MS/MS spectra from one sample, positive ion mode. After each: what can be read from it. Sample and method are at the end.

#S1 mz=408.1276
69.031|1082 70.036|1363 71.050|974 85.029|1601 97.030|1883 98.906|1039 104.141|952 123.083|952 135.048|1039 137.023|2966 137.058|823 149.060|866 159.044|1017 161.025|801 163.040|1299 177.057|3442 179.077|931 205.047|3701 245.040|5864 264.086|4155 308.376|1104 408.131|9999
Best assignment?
Tentative composition C19H22NO9+. tR 157 s.

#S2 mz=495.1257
59.062|591 93.092|503 100.115|514 121.067|613 123.042|930 135.072|492 137.023|755(C7H5O3+) 139.038|7045(C7H7O3+) 147.043|525(C9H7O2+) 153.016|547 159.054|503 163.037|2385 177.054|9999(C10H9O3+) 178.060|2363 179.055|460(C6H11O6+) 182.054|427 198.132|525 205.048|1422(C11H9O4+) 299.080|471 435.136|438 477.112|1116 478.133|536
Annotation?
Tentative composition C26H23O10+. tR 158 s.

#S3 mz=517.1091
59.061|886 109.025|769(C4H6NaO2+) 154.098|1025 163.067|1002 181.064|699(C13H9O+) 379.078|816 477.953|629 515.114|559 517.109|9999(precursor)
What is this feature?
Tentative composition C26H22NaO10+. Another ion of the same compound would help confirm this. tR 158 s.

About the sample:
Organism or sample type: Nepenthes x ventrata
Acquired on: Bruker Daltonics maXis series
Preparation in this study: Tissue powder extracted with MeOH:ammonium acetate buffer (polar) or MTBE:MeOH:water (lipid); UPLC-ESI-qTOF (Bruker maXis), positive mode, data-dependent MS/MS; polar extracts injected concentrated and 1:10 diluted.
Treatment: untreated (no prey)
Method: diluted 1:10 injection, positive mode
Extract: non-polar (MTBE)
Material: leaf blade
Time: 0 h
Data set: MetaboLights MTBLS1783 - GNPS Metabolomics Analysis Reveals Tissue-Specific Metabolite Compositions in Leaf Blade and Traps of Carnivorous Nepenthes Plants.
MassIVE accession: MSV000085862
